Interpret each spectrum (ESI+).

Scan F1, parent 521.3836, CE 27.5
strong (>30%): 95.086 [C7H11+] 135.117 [C10H15+] 163.112 [C11H15O+] 227.128 [C12H19O4+] 521.384 [precursor]
medium (5-30%): 57.071 [C4H9+] 67.055 [C5H7+] 71.086 [C5H11+] 79.055 [C6H7+] 81.071 [C6H9+] 93.070 [C7H9+] 107.086 [C8H11+] 145.101 [C11H13+] 181.122 [C11H17O2+]
Best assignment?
Best ion formula, uncertain: C31H53O6+. Estimated probability 0.81.

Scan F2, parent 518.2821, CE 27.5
strong (>30%): 72.082 [C4H10N+] 201.123 [C9H17N2O3+] 229.118 [C10H17N2O4+]
medium (5-30%): 55.055 [C4H7+] 84.045 [C4H6NO+] 102.055 [C4H8NO2+] 143.118 [C7H15N2O+] 156.102 [C8H14NO2+] 171.113 [C8H15N2O2+] 173.092 [C7H13N2O3+] 183.113 [C9H15N2O2+] 272.160 310.177 [C15H24N3O4+] 328.186 [C15H26N3O5+]
Identity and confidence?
Likely formula C22H39N5O9 ([M+H]+, ion C22H40N5O9+). Class: Carboxylic acids and derivatives. Estimated probability 0.78.

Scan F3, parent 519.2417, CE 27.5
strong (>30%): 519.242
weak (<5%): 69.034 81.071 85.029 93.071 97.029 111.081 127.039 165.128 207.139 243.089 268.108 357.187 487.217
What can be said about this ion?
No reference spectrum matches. No confident formula. Losses from the precursor: CH4O to 487.217. Small ions: 165.128 C11H17O+, 127.039 C6H7O3+, 111.081 C7H11O+, 97.029 C5H5O2+, 85.029 C4H5O2+.

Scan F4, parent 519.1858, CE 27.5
strong (>30%): 137.060 [C8H9O2+]
medium (5-30%): 122.036 143.049 [C10H7O+] 151.039 [C8H7O3+] 327.122 357.133 [C20H21O6+] 519.186 [precursor]
weak (<5%): 69.034 85.029 175.075 203.070 205.086
Best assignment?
Tentatively 8-Hydroxypinoresinol 4'-glucoside, COc1cc(C2OCC3C(c4ccc(OC5OC(CO)C(O)C(O)C5O)c(OC)c4)OCC23O)ccc1O or a related isomer (C26H32O12, [M+H-H2O]+). Estimated probability 0.69.
Structure candidates for C26H32O12 [M+H-H2O]+, most likely first: 1-Hydroxypinoresinol 1-O-glucoside, COc1cc(C2OCC3(OC4OC(CO)C(O)C(O)C4O)C(c4ccc(O)c(OC)c4)OCC23)ccc1O, p=7%; 8-Hydroxypinoresinol 4'-glucoside, COc1cc(C2OCC3C(c4ccc(OC5OC(CO)C(O)C(O)C5O)c(OC)c4)OCC23O)ccc1O, p=6%; something else, p=87%

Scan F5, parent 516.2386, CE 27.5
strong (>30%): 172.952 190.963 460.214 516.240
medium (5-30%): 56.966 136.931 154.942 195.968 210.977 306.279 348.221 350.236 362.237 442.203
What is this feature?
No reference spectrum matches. Ranked ion formulas (unconfirmed): C26H39NNaO6S+, score 0.23.

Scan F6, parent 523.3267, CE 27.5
strong (>30%): 67.055 [C5H7+] 69.034 [C4H5O+] 69.071 [C5H9+] 79.055 [C6H7+] 81.034 [C5H5O+] 81.071 [C6H9+] 93.070 [C7H9+] 95.086 [C7H11+] 97.065 [C6H9O+] 105.070 [C8H9+] 107.086 [C8H11+] 109.101 [C8H13+] 119.086 [C9H11+] 373.165
What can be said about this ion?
Best ion formula, uncertain: C29H47O8+. Estimated probability 0.80.

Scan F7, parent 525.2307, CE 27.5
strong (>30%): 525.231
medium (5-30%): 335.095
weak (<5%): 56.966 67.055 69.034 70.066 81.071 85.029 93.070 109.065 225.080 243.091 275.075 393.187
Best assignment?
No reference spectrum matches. No confident formula. Small ions: 109.065 C7H9O+, 93.070 C7H9+, 85.029 C4H5O2+.

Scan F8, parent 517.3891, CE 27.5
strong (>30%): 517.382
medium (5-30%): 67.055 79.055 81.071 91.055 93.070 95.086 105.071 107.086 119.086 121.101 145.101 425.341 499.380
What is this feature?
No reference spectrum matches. No confident formula. Losses from the precursor: H2O to 499.380. Small ions: 145.101 C11H13+, 121.101 C9H13+, 119.086 C9H11+, 107.086 C8H11+, 105.071 C8H9+, 95.086 C7H11+, 93.070 C7H9+, 91.055 C7H7+, 81.071 C6H9+.

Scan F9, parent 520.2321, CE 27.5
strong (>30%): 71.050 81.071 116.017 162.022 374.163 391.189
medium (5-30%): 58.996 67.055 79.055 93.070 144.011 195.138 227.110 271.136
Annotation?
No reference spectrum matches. No confident formula. Losses from the precursor: C5H7NO3 to 391.189. Small ions: 93.070 C7H9+, 81.071 C6H9+.

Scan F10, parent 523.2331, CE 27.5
strong (>30%): 95.086 [C7H11+] 197.096 [C14H13O+] 243.102 [C15H15O3+]
medium (5-30%): 67.055 [C5H7+] 81.071 [C6H9+] 97.065 [C6H9O+] 105.070 [C8H9+] 145.101 [C11H13+] 169.101 [C13H13+] 173.096 [C12H13O+] 199.112 [C14H15O+] 215.107 [C14H15O2+] 373.164 459.217 [C29H31O5+ (loss of CH2O2 + H2O)]
Annotation?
Best ion formula, uncertain: C30H35O8+. Estimated probability 0.80.

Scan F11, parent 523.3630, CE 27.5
strong (>30%): 55.055 [C4H7+] 67.055 [C5H7+] 79.055 [C6H7+] 81.071 [C6H9+] 93.070 [C7H9+] 95.086 [C7H11+] 97.102 [C7H13+] 107.086 [C8H11+] 125.096 [C8H13O+] 189.112 [C9H17O4+] 227.128 [C12H19O4+] 245.138 [C12H21O5+] 261.222 [C18H29O+] 335.258 [C21H35O3+]
What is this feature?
Best ion formula, uncertain: C30H51O7+.

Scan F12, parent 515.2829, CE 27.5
strong (>30%): 353.230 [C18H34NaO5+] 515.283 [precursor]
medium (5-30%): 107.049 [C7H7O+]
weak (<5%): 56.966 86.097 91.055 93.071 119.086 147.044 213.091 241.112 259.122 285.101 303.111
Which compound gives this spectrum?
Best ion formula, uncertain: C24H44NaO10+. Estimated probability 0.77.

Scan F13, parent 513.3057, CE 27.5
strong (>30%): 67.055 [C5H7+] 69.071 [C5H9+] 81.071 [C6H9+] 85.029 [C4H5O2+] 93.070 [C7H9+] 95.086 [C7H11+] 109.101 [C8H13+] 337.274 [C21H37O3+]
medium (5-30%): 55.055 [C4H7+] 57.034 [C3H5O+] 79.055 [C6H7+] 91.055 [C7H7+] 141.018 [C6H5O4+] 263.237 [C18H31O+]
Identity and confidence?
Tentatively CCCCCCCCC=CCCCCCCCC(=O)OCC(O)COC(=O)CC(O)(CC(=O)O)C(=O)O or a related isomer (C27H46O10, [M+H-H2O]+). Class: Fatty Acyls. Estimated probability 0.50.

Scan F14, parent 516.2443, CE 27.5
strong (>30%): 85.029 [C4H5O2+] 105.019 [C3H5O4+] 187.149 [C14H19+] 233.154 [C15H21O2+]
medium (5-30%): 69.034 [C4H5O+] 81.034 [C5H5O+] 81.071 [C6H9+] 91.055 [C7H7+] 95.086 [C7H11+] 119.086 [C9H11+] 127.039 [C6H7O3+] 131.086 [C10H11+] 145.101 [C11H13+] 161.133 [C12H17+]
Which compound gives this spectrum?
Likely formula C24H34O11 ([M+NH4]+, ion C24H38NO11+). Estimated probability 0.89.

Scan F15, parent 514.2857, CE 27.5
strong (>30%): 81.034 [C5H5O+] 120.081 193.122 [C12H17O2+] 267.160 [C15H23O4+] 285.170
medium (5-30%): 67.055 [C5H7+] 83.086 [C6H11+] 85.029 [C4H5O2+] 91.055 [C7H7+] 95.050 [C6H7O+] 127.039 [C6H7O3+] 175.112 [C12H15O+] 266.139 [C14H20NO4+] 267.120
Which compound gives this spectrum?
Composition C22H44NO12+; not identified further. Estimated probability 0.96.

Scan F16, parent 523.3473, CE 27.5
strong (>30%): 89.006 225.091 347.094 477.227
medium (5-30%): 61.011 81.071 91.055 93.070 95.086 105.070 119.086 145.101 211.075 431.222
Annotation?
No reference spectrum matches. No confident formula. Small ions: 145.101 C11H13+, 119.086 C9H11+, 105.070 C8H9+, 95.086 C7H11+, 93.070 C7H9+, 91.055 C7H7+, 81.071 C6H9+.

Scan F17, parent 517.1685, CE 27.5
strong (>30%): 473.178 [C23H30NaO9+ (loss of CO2)] 517.168 [precursor]
medium (5-30%): 137.060 [C8H9O2+] 269.115 [C15H18NaO3+] 431.168 [C21H28NaO8+ (loss of C3H2O3)]
weak (<5%): 85.029 91.055 [C7H7+] 149.060 [C9H9O2+] 175.076 [C11H11O2+] 177.054 [C10H9O3+] 319.096 337.107 363.122 499.175
Identity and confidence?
Best ion formula, uncertain: C24H30NaO11+. Estimated probability 0.72.

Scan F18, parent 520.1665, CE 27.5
strong (>30%): 132.045 [C8H6NO+] 272.113 [C12H18NO6+]
medium (5-30%): 69.034 [C4H5O+] 73.029 [C3H5O2+] 81.034 [C5H5O+] 85.029 [C4H5O2+] 99.045 [C5H7O2+] 120.045 [C7H6NO+] 122.060 [C7H8NO+] 134.060 [C8H8NO+] 150.055 [C8H8NO2+] 172.075 [C11H10NO+] 218.081 [C12H12NO3+] 254.102 [C12H16NO5+]
What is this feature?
Best ion formula, uncertain: C21H30NO14+. Estimated probability 0.55.

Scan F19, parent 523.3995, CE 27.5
strong (>30%): 57.071 [C4H9+] 81.034 [C5H5O+] 81.071 [C6H9+] 95.086 [C7H11+] 193.122 [C12H17O2+] 211.133 [C12H19O3+] 523.399 [precursor]
medium (5-30%): 67.055 [C5H7+] 71.086 [C5H11+] 79.055 [C6H7+] 83.086 [C6H11+] 85.029 [C4H5O2+] 85.102 [C6H13+] 91.055 [C7H7+]
What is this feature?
Best ion formula, uncertain: C31H55O6+. Estimated probability 0.81.

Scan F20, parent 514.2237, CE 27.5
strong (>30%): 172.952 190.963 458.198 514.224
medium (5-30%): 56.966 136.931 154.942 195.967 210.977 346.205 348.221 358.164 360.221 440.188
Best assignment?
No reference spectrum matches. Ranked ion formulas (unconfirmed): C26H37NNaO6S+, score 0.13.

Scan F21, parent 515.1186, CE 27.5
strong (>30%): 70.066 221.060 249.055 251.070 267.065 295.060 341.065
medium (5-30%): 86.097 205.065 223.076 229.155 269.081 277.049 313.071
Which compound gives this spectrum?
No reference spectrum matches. No confident formula. Small ions: 86.097 C5H12N+.

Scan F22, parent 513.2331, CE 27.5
strong (>30%): 67.055 [C5H7+] 81.070 [C6H9+] 85.029 [C4H5O2+] 93.070 [C7H9+] 95.086 [C7H11+] 105.070 [C8H9+] 127.039 [C6H7O3+] 137.023 [C7H5O3+] 323.185
medium (5-30%): 69.034 [C4H5O+] 91.055 [C7H7+] 97.065 [C6H9O+] 119.086 [C9H11+] 161.132 [C12H17+]
Annotation?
Likely formula C25H36O11 ([M+H]+, ion C25H37O11+). Estimated probability 0.82.

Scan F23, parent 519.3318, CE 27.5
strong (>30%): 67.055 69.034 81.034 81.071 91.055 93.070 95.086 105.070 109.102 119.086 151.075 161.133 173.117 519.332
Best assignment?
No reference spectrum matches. No confident formula. Small ions: 173.117 C9H17O3+, 161.133 C12H17+, 119.086 C9H11+, 109.102 C8H13+, 105.070 C8H9+, 95.086 C7H11+, 93.070 C7H9+, 91.055 C7H7+, 81.071 C6H9+, 81.034 C5H5O+.

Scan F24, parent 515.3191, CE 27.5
strong (>30%): 515.319 [precursor]
weak (<5%): 67.055 [C5H7+] 79.055 [C6H7+] 81.071 [C6H9+] 91.055 [C7H7+] 95.086 [C7H11+] 107.086 [C8H11+] 119.086 [C9H11+] 185.042 [C12H9S+]
What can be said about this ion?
Best ion formula, uncertain: C31H47O4S+. Estimated probability 0.65.

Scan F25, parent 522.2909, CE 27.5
strong (>30%): 81.071 [C6H9+] 105.070 [C8H9+] 107.049 [C7H7O+] 107.086 [C8H11+] 119.086 [C9H11+] 127.039 [C6H7O3+] 133.101 [C10H13+] 135.117 [C10H15+] 171.117 [C13H15+] 197.060 [C13H9O2+] 198.063 203.179 [C15H23+] 217.122 [C14H17O2+] 221.190 [C15H25O+]
Which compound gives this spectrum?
Best ion formula, uncertain: C24H44NO11+. Estimated probability 0.55.

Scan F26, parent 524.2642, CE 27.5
strong (>30%): 91.055 [C7H7+] 404.222 [C26H30NO3+]
medium (5-30%): 105.070 [C8H9+] 120.081 [C8H10N+] 169.101 [C13H13+] 239.142 264.138 [C18H18NO+] 320.164 [C21H22NO2+] 343.205 386.211 [C23H30O5+•] 390.206 [C25H28NO3+] 428.223 [C28H30NO3+ (loss of C2H8O4)] 446.233 [C28H32NO4+ (loss of C2H6O3)] 524.262 [precursor]
Identity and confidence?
Likely formula C30H37NO7 ([M+H]+, ion C30H38NO7+). Estimated probability 0.82.
Structure candidates for C30H37NO7 [M+H]+, most likely first: 19,20-Epoxycytochalasin D, C=C1C(C)C2C(Cc3ccccc3)NC(=O)C23C(C=CCC(C)C(=O)C(C)(O)C2OC2C3OC(C)=O)C1O, p=20%; Curtachalasin G, C=C1C(O)C2=CC3CC(C)C(O)(C(C)=O)C(O)C3C(OC(C)=O)C23C(=O)NC(Cc2ccccc2)C3C1C, p=13%; Arbuschalasin B, CC(=O)OC1C2C(C(C)=O)C(=O)C(C)CC2C(O)C2C(O)C(C)=C(C)C3C(Cc4ccccc4)NC(=O)C132, p=10%; 19,20-Epoxycytochalasin Q, CC(=O)OC1C2OC2C(C)(O)C(=O)C(C)CC=CC2C3OC3(C)C(C)C3C(Cc4ccccc4)NC(=O)C213, p=8%; something else, p=49%

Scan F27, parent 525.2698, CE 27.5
strong (>30%): 133.101 [C10H13+] 137.096 [C9H13O+] 259.206 [C18H27O+] 277.216 [C18H29O2+]
medium (5-30%): 79.055 [C6H7+] 81.071 [C6H9+] 93.070 [C7H9+] 95.086 [C7H11+] 105.070 [C8H9+] 107.086 [C8H11+] 109.102 [C8H13+] 119.086 [C9H11+] 121.101 [C9H13+] 175.148 [C13H19+]
What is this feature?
Best ion formula, uncertain: C27H41O10+. Estimated probability 0.81.

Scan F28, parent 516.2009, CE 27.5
strong (>30%): 76.022 [C2H6NS+] 116.017 [C4H6NOS+] 162.022 [C5H8NO3S+] 179.048 [C5H11N2O3S+] 209.117 [C12H17O3+]
medium (5-30%): 58.996 [C2H3S+] 84.045 [C4H6NO+] 131.086 [C10H11+] 144.012 [C5H6NO2S+] 145.101 [C11H13+] 149.096 [C10H13O+] 233.059 284.131 [C14H22NO3S+] 369.149 [C17H25N2O5S+]
Identity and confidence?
Likely formula C22H33N3O9S ([M+H]+, ion C22H34N3O9S+). Class: Carboxylic acids and derivatives. Estimated probability 0.85.
Structure candidates for C22H33N3O9S [M+H]+, most likely first: CCC=CCC1C(=O)CC(SCC(NC(=O)CCC(N)C(=O)O)C(=O)NCC(=O)O)C1CC(=O)O (in silico), p=6%; CCC=CC(SCC(NC(=O)CCC(N)C(=O)O)C(=O)NCC(=O)O)C1C(=O)CCC1CC(=O)O (in silico), p=4%; something else, p=90%

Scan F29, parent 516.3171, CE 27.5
strong (>30%): 250.253 [C17H32N+]
medium (5-30%): 55.055 [C4H7+] 67.055 [C5H7+] 79.055 [C6H7+] 81.071 [C6H9+] 93.070 [C7H9+] 95.086 [C7H11+] 516.317 [precursor]
weak (<5%): 58.066 [C3H8N+] 69.071 85.029 98.097 107.086 [C8H11+] 121.101 [C9H13+]
What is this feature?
Best ion formula, uncertain: C26H46NO9+. Estimated probability 0.53.

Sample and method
Source given for the study: Taraxacum mongolicum
MS platform: Q Exactive
Data set: Reference metabolome of Taraxacum mongolicum, several tissues, redundant spectra removed
